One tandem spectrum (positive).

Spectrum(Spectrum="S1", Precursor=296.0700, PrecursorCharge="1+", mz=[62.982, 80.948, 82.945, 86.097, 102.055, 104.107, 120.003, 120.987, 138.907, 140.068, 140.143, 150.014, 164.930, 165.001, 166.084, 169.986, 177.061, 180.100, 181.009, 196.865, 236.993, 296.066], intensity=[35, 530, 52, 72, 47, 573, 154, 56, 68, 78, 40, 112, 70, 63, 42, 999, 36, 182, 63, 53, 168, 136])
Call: Low-mass fragments fit 86.097 C5H12N+. Retention 0.3 min.

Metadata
Sample origin: Mus musculus
Acquired on: Q Exactive
Treatment: sleep deprivation
Method: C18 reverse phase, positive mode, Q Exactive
Material: serum
Strain: C57BL/6N
Extract: methanol-water (4:1)
Title: ONR Primary - plasma
Keywords: sleep, GNPS, plasma, metabolomics
